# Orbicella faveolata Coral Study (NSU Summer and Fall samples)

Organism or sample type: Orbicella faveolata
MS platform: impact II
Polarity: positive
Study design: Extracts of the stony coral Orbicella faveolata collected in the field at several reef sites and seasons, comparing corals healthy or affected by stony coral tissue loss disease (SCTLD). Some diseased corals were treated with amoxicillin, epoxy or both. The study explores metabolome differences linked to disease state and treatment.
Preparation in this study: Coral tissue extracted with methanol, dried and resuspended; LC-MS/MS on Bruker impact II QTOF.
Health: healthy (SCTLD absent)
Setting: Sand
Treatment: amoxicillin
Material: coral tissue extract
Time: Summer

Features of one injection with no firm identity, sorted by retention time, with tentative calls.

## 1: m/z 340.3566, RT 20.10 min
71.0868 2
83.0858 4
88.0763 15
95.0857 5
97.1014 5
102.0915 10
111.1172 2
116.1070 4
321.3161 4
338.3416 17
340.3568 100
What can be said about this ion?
The ion is C22H46NO+. Likely class: Fatty Acyls.
Annotated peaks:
83.0858 = C6H11+
88.0763 = C4H10NO+
95.0857 = C7H11+
97.1014 = C7H13+
102.0915 = C5H12NO+
111.1172 = C8H15+
116.1070 = C6H14NO+
340.3568 = C22H46NO+ precursor

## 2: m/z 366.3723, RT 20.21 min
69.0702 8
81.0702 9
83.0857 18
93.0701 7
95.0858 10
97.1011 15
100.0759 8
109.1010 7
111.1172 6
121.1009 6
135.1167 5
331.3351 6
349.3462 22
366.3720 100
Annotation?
C24H48NO+; most likely C24H47NO as [M+H]+. No structure assigned.
Annotated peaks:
69.0702 = C5H9+
81.0702 = C6H9+
83.0857 = C6H11+
93.0701 = C7H9+
95.0858 = C7H11+
97.1011 = C7H13+
100.0759 = C5H10NO+
109.1010 = C8H13+
111.1172 = C8H15+
121.1009 = C9H13+
135.1167 = C10H15+
331.3351 = C24H43+
349.3462 = C24H45O+
366.3720 = C24H48NO+ precursor

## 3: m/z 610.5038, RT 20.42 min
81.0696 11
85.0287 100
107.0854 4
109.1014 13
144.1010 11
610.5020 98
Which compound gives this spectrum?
Formula candidates: C36H68NO6+ 0.79. Under C36H68NO6+: fragments: 109.1014 C8H13+, 85.0287 C4H5O2+, 81.0696 C6H9+. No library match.

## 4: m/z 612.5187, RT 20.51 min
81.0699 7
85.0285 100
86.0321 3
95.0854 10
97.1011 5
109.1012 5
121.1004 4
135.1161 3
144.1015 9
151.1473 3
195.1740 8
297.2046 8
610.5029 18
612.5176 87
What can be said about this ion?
Formula candidates: C36H70NO6+ 0.90. Under C36H70NO6+: fragment formulas: 297.2046 C17H29O4+, 195.1740 C13H23O+, 121.1004 C9H13+, 109.1012 C8H13+, 97.1011 C7H13+, 95.0854 C7H11+, 85.0285 C4H5O2+, 81.0699 C6H9+. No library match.

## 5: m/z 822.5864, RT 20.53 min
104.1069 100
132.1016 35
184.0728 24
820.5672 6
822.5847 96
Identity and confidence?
Best ion formula, uncertain: C50H80NO8+.
Annotated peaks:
104.1069 = C5H14NO+
132.1016 = C6H14NO2+
184.0728 = C9H12O4+•
822.5847 = C50H80NO8+ precursor

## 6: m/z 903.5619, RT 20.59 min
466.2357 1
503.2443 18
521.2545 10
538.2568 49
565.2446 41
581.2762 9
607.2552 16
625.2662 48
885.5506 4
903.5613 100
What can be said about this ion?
Tentatively C=Cc1c(C)c2cc3nc(c4c5nc(cc6[nH]c(cc1[nH]2)c(C)c6CC)C(C)=C5C(=O)OC4(O)C(=O)OC)C(CCC(=O)OCC=C(C)CCCC(C)CCCC(C)CCCC(C)C)C3C or a related isomer (C55H74N4O7, [M+H]+). Likely class: Tetrapyrroles and derivatives.
Chance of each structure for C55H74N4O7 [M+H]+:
0.60 C=Cc1c(C)c2cc3nc(c4c5nc(cc6[nH]c(cc1[nH]2)c(C)c6CC)C(C)=C5C(=O)OC4(O)C(=O)OC)C(CCC(=O)OCC=C(C)CCCC(C)CCCC(C)CCCC(C)C)C3C
0.40 something else
Annotated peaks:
565.2446 = C33H33N4O5+
581.2762 = C34H37N4O5+
607.2552 = C35H35N4O6+
625.2662 = C35H37N4O7+
885.5506 = C55H73N4O6+
903.5613 = C55H75N4O7+ precursor

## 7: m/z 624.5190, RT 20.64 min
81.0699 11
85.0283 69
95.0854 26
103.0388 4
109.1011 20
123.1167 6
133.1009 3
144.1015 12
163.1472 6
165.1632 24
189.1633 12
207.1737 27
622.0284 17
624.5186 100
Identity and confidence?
Formula candidates: C37H70NO6+ 0.69. Under C37H70NO6+: fragment formulas: 207.1737 C14H23O+, 189.1633 C14H21+, 165.1632 C12H21+, 163.1472 C12H19+, 133.1009 C10H13+, 123.1167 C9H15+, 109.1011 C8H13+, 103.0388 C4H7O3+, 95.0854 C7H11+, 85.0283 C4H5O2+, 81.0699 C6H9+. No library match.

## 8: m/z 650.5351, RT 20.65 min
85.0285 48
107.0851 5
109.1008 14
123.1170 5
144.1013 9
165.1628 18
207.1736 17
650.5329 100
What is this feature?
Formula candidates: C39H72NO6+ 0.78. Under C39H72NO6+: assigned ions: 207.1736 C14H23O+, 165.1628 C12H21+, 123.1170 C9H15+, 109.1008 C8H13+, 107.0851 C8H11+, 85.0285 C4H5O2+. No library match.
